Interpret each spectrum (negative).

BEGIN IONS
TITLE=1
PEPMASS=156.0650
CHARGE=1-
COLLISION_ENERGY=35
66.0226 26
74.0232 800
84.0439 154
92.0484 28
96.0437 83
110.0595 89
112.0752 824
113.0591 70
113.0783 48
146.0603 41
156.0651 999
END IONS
Ion formula probably C7H10NO3-. Possibly formed in the source. It comes off at 165 s.

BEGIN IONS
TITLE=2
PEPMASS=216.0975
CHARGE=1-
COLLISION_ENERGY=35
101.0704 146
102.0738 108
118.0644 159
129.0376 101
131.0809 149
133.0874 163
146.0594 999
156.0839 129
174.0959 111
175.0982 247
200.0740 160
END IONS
Ranked ion formulas (unconfirmed): C8H14N3O4- (score 0.27, explains 37%). Fragments with one fitting formula: 133.0874 C6H13O3-. It comes off at 300 s.

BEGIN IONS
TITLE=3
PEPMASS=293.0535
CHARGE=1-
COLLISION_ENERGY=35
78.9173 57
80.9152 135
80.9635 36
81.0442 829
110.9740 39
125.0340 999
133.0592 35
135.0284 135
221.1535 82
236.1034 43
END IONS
Ion formula probably C10H14ClN2O6-. The call may need more than this one scan. It comes off at 399 s.

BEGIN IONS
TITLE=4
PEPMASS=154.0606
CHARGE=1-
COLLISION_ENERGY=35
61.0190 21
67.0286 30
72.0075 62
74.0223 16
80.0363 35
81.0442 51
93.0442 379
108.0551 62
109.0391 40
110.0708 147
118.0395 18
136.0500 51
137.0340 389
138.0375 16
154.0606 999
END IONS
Composition C6H8N3O2-; not identified further. A better scan would help confirm this. It comes off at 420 s.

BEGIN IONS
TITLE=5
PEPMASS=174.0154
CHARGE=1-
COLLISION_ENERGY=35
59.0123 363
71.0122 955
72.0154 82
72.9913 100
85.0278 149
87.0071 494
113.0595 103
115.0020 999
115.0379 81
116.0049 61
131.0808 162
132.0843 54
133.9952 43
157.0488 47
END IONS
Ranked ion formulas (unconfirmed): C4H4N3O5- (score 0.55, explains 59%). If right, neutral C4H5N3O5, [M-H]-. It comes off at 467 s.

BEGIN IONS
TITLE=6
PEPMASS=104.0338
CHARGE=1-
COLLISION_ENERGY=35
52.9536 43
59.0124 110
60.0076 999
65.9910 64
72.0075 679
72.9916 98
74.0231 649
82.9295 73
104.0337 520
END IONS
Losses from the precursor: CH2O to 74.0231, CH4O to 72.0075, CH3NO to 59.0124. It comes off at 501 s.

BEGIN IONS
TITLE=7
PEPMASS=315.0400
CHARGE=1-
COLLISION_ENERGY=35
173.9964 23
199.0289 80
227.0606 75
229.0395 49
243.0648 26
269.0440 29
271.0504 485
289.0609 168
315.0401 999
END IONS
Losses from the precursor: CO2 to 271.0504, C3H2O3 to 229.0395. It comes off at 598 s.

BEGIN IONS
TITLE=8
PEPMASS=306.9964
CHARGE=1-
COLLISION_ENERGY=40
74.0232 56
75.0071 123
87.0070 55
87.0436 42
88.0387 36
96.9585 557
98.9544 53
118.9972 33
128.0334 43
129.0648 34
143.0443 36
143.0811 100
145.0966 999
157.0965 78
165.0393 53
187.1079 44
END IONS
Ion formula probably C6H13O10P2-. This ion alone may not settle the call. Some main peaks are unassigned, so the spectrum may be mixed. The spectrum may be mixed. It comes off at 618 s.

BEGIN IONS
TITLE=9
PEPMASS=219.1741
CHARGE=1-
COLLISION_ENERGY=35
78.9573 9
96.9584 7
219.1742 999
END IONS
Ion formula probably C15H23O-. A better scan would help confirm this. It comes off at 694 s.

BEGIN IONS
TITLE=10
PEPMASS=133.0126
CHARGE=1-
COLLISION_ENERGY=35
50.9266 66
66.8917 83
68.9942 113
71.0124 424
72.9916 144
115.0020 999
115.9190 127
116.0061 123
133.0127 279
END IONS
Losses from the precursor: H2O to 115.0020. The spectrum may be mixed. It comes off at 735 s.

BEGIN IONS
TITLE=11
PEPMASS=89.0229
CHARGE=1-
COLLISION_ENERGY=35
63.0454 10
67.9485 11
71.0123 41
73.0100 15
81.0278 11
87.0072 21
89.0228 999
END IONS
Losses from the precursor: H2O to 71.0123. It comes off at 870 s.

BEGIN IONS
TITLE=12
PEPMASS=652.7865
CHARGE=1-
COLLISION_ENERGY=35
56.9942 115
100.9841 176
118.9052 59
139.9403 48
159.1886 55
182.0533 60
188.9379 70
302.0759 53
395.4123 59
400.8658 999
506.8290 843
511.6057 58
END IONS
Reads as inorganic or metal-containing ion. It comes off at 985 s.

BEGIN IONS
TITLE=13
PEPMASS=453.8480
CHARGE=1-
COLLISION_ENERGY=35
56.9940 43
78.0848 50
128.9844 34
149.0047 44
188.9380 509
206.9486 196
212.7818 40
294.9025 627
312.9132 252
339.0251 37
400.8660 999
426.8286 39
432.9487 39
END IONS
Reads as inorganic or metal-containing ion. It comes off at 992 s.

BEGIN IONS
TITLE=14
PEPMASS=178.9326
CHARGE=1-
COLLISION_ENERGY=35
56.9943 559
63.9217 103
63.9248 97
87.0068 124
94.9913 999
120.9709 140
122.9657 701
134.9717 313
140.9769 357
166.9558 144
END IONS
Reads as inorganic or metal-containing ion. A better scan would help confirm this. It comes off at 1037 s.

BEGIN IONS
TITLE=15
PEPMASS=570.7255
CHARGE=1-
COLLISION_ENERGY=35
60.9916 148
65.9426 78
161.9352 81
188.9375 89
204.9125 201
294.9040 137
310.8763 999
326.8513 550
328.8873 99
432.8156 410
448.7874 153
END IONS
Reads as inorganic or metal-containing ion. It comes off at 1051 s.

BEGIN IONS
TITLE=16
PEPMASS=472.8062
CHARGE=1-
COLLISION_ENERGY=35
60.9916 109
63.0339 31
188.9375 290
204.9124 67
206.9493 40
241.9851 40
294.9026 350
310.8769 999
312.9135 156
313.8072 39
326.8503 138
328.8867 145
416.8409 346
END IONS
Reads as inorganic or metal-containing ion. It comes off at 1094 s.

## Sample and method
Organism: Mus musculus
MS platform: Thermo Q Exactive Orbitrap
Sample metadata: genotype: Akita diabetic dam; health: diabetic pregnancy (hyperglycemic); time: embryonic day 18; material: maternal serum; treatment: 13C-glucose infusion of dam for 3 hours; chromatography: HILIC; SeQuant ZIC-HILIC (150 x 2.1mm,5um)
Project: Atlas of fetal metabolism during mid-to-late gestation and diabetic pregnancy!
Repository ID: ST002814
